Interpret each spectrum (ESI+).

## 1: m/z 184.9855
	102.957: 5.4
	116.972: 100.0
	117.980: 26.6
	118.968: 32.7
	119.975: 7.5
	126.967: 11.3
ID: Reads as inorganic or metal-containing ion. Retention time: 690 s.

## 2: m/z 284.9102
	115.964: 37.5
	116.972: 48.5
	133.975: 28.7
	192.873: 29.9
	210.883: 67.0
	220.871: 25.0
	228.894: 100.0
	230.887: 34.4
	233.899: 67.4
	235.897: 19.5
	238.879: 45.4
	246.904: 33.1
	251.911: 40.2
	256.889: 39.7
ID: Reads as inorganic or metal-containing ion. Retention time: 691 s.

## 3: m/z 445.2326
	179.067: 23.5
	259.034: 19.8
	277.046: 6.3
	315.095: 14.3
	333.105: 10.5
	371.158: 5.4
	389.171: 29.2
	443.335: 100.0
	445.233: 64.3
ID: Best ion formula, uncertain: C20H39NaO7P+. Retention time: 698 s.

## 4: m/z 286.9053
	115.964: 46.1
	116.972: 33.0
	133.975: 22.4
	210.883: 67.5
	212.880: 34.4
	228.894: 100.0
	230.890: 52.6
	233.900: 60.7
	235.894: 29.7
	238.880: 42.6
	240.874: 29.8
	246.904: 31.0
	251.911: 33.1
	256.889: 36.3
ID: Reads as inorganic or metal-containing ion. Retention time: 701 s.

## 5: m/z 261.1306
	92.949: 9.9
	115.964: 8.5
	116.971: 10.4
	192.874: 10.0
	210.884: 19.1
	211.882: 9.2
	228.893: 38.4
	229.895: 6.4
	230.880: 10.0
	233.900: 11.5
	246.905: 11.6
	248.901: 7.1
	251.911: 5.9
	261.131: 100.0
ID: Reads as inorganic or metal-containing ion. Retention time: 722 s.

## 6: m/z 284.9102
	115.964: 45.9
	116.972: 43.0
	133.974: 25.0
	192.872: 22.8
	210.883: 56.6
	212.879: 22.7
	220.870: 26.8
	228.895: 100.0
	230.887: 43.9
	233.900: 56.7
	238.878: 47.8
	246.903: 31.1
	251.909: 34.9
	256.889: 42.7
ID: Reads as inorganic or metal-containing ion. Retention time: 723 s.

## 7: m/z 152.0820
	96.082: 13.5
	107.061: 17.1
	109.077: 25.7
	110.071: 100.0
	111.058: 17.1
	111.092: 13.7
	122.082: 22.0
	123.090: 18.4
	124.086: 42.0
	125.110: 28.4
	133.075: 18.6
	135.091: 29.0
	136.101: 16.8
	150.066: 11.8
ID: Likely formula C7H9N3O ([M+H]+, ion C7H10N3O+). Retention time: 728 s.
Peak assignments: 124.086 C6H10N3+ loss of CO; 110.071 C5H8N3+ loss of C2H2O; 109.077 C6H9N2+ loss of HNCO; 107.061 C6H7N2+ loss of CH3NO; 96.082 C6H10N+ loss of CN2O
Chance of each structure for C7H11N3O2 [M+H-H2O]+: 1-Methyl-L-histidine, Cn1cnc(CC(N)C(=O)O)c1 (0.17); none of these (0.83)

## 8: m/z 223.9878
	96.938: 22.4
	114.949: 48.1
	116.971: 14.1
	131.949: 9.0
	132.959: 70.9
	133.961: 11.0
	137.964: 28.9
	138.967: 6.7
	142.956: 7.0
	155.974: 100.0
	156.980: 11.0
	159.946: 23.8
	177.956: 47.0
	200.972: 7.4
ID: Reads as inorganic or metal-containing ion. Retention time: 728 s.

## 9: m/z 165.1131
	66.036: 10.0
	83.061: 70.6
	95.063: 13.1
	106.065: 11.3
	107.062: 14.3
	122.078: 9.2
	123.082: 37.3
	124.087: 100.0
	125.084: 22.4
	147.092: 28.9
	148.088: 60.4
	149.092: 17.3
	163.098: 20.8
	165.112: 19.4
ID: Best ion formula, uncertain: C8H13N4+. Retention time: 731 s.
Peak assignments: 165.112 C8H13N4+ (precursor); 148.088 C8H10N3+ loss of NH3; 125.084 C5H9N4+ loss of C3H4; 124.087 C6H10N3+ loss of C2H3N; 107.062 C6H7N2+ loss of C2H6N2; 106.065 C7H8N+ loss of CH5N3; 83.061 C4H7N2+ loss of C4H6N2

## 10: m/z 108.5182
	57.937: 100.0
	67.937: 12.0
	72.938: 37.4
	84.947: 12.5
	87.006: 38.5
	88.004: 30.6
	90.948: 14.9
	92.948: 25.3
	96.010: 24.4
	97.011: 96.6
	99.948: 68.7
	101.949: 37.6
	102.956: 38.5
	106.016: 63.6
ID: Reads as inorganic or metal-containing ion. A better scan would help confirm this. Retention time: 734 s.

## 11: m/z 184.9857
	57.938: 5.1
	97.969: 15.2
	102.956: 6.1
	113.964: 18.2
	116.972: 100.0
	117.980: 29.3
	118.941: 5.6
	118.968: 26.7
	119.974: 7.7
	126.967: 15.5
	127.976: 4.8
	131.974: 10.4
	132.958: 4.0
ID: Reads as inorganic or metal-containing ion. Retention time: 735 s.

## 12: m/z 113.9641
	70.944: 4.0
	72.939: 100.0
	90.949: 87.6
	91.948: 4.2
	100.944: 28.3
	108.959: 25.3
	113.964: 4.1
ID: Reads as inorganic or metal-containing ion. Retention time: 741 s.

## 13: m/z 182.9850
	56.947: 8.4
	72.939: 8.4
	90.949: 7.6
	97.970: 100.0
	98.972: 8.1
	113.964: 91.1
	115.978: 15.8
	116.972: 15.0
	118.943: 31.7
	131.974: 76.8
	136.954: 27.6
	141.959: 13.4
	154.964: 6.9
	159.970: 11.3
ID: Reads as inorganic or metal-containing ion. Retention time: 743 s.

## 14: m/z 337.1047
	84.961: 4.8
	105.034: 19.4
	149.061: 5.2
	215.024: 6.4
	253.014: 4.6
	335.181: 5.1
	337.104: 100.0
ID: [M+Na]+ of C18H18O5; probably Diethylene glycol dibenzoate, O=C(OCCOCCOC(=O)c1ccccc1)c1ccccc1 or a near isomer. Class: Benzene and substituted derivatives. Retention time: 750 s.
Peak assignments: 337.104 C18H18NaO5+ (precursor); 149.061 C9H9O2+ loss of C9H9NaO3; 105.034 C7H5O+
Chance of each structure for C18H18O5 [M+Na]+: Diethylene glycol dibenzoate, O=C(OCCOCCOC(=O)c1ccccc1)c1ccccc1 (0.36); none of these (0.64)

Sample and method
Mass spectrometer: maXis
Method: C18 RP-UPLC maXis Impact positive mode
Run type: blank
